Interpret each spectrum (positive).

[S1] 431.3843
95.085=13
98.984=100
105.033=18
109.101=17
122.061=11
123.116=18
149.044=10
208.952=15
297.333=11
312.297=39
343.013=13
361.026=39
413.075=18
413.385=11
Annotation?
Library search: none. No formula scored well. By mass alone: 123.116 C9H15+, 122.061 C7H8NO+, 109.101 C8H13+, 95.085 C7H11+. Observed at 29.7 min.

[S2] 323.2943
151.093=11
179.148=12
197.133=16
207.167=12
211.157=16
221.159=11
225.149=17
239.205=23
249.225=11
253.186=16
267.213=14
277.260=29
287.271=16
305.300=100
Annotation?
The ion is C21H39O2+. This scan alone may not settle the call. Some main peaks are unassigned, so the spectrum may be mixed. Observed at 30.0 min.

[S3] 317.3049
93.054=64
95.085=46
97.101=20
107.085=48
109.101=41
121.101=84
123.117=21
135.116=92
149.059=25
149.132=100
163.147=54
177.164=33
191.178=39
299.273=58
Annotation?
Fragment formulas: 163.147 C12H19+, 149.132 C11H17+, 135.116 C10H15+, 121.101 C9H13+, 107.085 C8H11+, 93.054 C3H9O3+. A weak lead: MG O-16:0, C19H40O3, [M+H]+. Observed at 30.2 min.

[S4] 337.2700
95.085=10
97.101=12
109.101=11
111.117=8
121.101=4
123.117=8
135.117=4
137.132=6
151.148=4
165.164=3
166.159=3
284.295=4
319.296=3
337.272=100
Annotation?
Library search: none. No formula scored well. By mass alone: 123.117 C9H15+, 111.117 C8H15+, 109.101 C8H13+, 97.101 C7H13+, 95.085 C7H11+. Observed at 30.3 min.

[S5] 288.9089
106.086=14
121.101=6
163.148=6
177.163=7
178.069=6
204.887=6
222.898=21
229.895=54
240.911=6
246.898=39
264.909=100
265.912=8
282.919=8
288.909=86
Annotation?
Likely inorganic or metal-containing ion. Observed at 30.3 min.

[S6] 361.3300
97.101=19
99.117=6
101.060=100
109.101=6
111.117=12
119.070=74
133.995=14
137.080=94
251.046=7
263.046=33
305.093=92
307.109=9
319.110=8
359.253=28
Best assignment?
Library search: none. No formula scored well. By mass alone: 119.070 C5H11O3+, 111.117 C8H15+, 109.101 C8H13+, 101.060 C5H9O2+, 97.101 C7H13+. Observed at 30.4 min.

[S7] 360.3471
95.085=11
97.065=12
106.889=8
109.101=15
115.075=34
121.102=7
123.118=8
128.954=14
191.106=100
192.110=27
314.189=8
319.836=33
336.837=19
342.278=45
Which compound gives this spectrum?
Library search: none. No formula scored well. By mass alone: 121.102 C9H13+, 115.075 C6H11O2+, 109.101 C8H13+, 97.065 C6H9O+, 95.085 C7H11+. Observed at 30.8 min.

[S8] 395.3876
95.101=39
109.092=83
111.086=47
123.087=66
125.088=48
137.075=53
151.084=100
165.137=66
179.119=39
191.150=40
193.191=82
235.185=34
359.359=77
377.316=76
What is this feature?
The ion is C26H51O2+. This scan alone may not settle the call. Some main peaks are unassigned, so the spectrum may be mixed. Observed at 31.2 min.

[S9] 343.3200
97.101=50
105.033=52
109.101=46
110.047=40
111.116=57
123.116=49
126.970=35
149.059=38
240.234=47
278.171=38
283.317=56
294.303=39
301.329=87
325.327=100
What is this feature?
Likely formula C21H42O3 ([M+H]+, ion C21H43O3+). Observed at 31.2 min.

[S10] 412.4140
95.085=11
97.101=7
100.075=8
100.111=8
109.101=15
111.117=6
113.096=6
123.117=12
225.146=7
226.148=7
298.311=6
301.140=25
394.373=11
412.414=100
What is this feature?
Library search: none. No formula scored well. By mass alone: 123.117 C9H15+, 109.101 C8H13+, 100.111 C6H14N+, 97.101 C7H13+, 95.085 C7H11+. Observed at 31.2 min.

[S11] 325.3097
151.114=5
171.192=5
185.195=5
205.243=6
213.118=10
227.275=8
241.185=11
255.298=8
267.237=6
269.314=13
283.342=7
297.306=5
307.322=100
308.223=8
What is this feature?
The ion is C21H41O2+. This scan alone may not settle the call. Some main peaks are unassigned, so the spectrum may be mixed. Observed at 31.4 min.

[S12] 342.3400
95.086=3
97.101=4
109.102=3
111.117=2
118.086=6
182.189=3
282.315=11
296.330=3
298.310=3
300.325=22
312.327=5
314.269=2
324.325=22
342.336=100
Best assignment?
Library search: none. No formula scored well. By mass alone: 118.086 C5H12NO2+, 111.117 C8H15+, 109.102 C8H13+, 97.101 C7H13+, 95.086 C7H11+. Observed at 31.5 min.

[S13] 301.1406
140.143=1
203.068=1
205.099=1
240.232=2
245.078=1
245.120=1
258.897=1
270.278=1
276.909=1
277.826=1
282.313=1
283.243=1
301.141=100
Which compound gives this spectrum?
Peaks explained: 245.078 C12H14NaO4+, 203.068 C10H12NaO3+. Ion formula probably C16H22NaO4+. Observed at 31.6 min.

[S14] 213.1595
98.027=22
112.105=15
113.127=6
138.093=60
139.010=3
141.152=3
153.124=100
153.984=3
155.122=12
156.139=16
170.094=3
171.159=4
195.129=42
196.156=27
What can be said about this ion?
Ion formula probably C11H21N2O2+. Some main peaks are unassigned, so the spectrum may be mixed. Observed at 31.7 min.

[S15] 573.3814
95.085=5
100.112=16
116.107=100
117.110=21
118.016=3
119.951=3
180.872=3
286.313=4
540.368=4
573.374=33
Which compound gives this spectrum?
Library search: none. No formula scored well. By mass alone: 116.107 C6H14NO+, 100.112 C6H14N+, 95.085 C7H11+. Observed at 31.8 min.

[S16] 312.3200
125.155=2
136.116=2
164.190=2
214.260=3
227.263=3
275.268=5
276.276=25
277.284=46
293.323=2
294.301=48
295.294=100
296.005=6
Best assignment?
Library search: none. No formula scored well. Mass differences fit NH3 to 295.294, H2O + NH3 to 277.284. Observed at 32.1 min.

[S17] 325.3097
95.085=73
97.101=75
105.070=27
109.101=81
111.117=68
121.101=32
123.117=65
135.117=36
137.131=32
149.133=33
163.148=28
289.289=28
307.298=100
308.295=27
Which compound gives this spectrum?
Likely formula C21H40O2 ([M+H]+, ion C21H41O2+). Class: Fatty Acyls. Observed at 32.4 min.

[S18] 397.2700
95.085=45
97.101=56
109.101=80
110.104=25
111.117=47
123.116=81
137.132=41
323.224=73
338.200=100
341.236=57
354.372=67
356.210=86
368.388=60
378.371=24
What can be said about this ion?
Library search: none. No formula scored well. By mass alone: 123.116 C9H15+, 111.117 C8H15+, 109.101 C8H13+, 97.101 C7H13+, 95.085 C7H11+. Observed at 32.7 min.

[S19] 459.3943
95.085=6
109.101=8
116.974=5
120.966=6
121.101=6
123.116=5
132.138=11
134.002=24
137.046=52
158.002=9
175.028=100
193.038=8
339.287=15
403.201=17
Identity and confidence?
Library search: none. No formula scored well. By mass alone: 137.046 C5H5N4O+, 132.138 C7H18NO+, 121.101 C9H13+, 109.101 C8H13+, 95.085 C7H11+. Observed at 33.0 min.

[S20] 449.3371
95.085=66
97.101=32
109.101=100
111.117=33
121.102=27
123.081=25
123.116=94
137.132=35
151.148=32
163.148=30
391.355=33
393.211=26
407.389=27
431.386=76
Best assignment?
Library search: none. No formula scored well. By mass alone: 137.132 C10H17+, 123.116 C9H15+, 111.117 C8H15+, 109.101 C8H13+, 95.085 C7H11+. Observed at 33.2 min.

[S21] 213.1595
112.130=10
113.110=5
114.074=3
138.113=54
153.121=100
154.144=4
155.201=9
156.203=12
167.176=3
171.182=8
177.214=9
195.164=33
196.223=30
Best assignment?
The ion is C11H21N2O2+. This scan alone may not settle the call. Some main peaks are unassigned, so the spectrum may be mixed. Observed at 33.2 min.

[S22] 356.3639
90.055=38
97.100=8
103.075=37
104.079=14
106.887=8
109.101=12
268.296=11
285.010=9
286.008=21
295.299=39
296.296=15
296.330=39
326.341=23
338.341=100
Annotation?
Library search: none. No formula scored well. By mass alone: 109.101 C8H13+, 103.075 C5H11O2+, 97.100 C7H13+, 90.055 C3H8NO2+. Observed at 33.5 min.

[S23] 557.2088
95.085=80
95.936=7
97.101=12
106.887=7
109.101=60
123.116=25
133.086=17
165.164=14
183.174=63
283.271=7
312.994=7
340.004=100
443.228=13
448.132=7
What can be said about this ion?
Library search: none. No formula scored well. By mass alone: 165.164 C12H21+, 123.116 C9H15+, 109.101 C8H13+, 97.101 C7H13+, 95.085 C7H11+. Observed at 33.7 min.

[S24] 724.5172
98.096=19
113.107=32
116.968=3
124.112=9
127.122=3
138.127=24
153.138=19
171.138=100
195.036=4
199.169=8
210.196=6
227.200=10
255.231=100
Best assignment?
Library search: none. No formula scored well. By mass alone: 153.138 C9H17N2+, 138.127 C9H16N+, 124.112 C8H14N+, 113.107 C6H13N2+, 98.096 C6H12N+. Observed at 33.7 min.

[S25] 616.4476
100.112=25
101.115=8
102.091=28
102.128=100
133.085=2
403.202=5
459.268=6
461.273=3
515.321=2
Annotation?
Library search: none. No formula scored well. By mass alone: 102.128 C6H16N+, 102.091 C5H12NO+, 100.112 C6H14N+. Observed at 33.7 min.

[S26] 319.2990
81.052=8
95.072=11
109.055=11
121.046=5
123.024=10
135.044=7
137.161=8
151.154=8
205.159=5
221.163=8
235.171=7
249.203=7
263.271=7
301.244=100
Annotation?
The ion is C22H39O+. This scan alone may not settle the call. Some main peaks are unassigned, so the spectrum may be mixed. Observed at 33.8 min.

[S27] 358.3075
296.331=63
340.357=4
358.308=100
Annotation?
The ion is C22H41NNaO+. Another ion of the same compound would help confirm this. Observed at 33.8 min.

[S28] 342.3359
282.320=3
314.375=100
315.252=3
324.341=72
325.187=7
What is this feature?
Ion formula probably C21H44NO2+. Some main peaks are unassigned, so the spectrum may be mixed. Observed at 33.9 min.

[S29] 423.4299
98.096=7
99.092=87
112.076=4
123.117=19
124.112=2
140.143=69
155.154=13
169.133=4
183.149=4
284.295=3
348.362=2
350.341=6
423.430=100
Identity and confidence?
Tentatively N-(2,2,6,6-tetramethylpiperidin-4-yl)octadecanamide, CCCCCCCCCCCCCCCCCC(=O)NC1CC(C)(C)NC(C)(C)C1 or a related isomer (C27H54N2O, [M+H]+). Observed at 33.9 min.
Structure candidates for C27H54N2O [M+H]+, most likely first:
- 0.65 N-(2,2,6,6-tetramethylpiperidin-4-yl)octadecanamide, CCCCCCCCCCCCCCCCCC(=O)NC1CC(C)(C)NC(C)(C)C1
- 0.35 other

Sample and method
Sample origin: Homo sapiens
MS platform: LTQ Orbitrap Velos
Preparation in this study: MPLEx chloroform/methanol extraction; lipid (organic) phase analysed by LC-MS/MS on LTQ Orbitrap Velos, positive mode, HSS T3 column.
Study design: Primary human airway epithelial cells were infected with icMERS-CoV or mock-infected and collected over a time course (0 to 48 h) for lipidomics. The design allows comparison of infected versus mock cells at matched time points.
Run details: time: 0 h; material: primary human airway epithelial cells; treatment: icMERS-CoV infection; extract: MPLEx chloroform/methanol, organic phase; method: lipidomics, positive mode, LTQ Orbitrap Velos, HSS T3 column
Title: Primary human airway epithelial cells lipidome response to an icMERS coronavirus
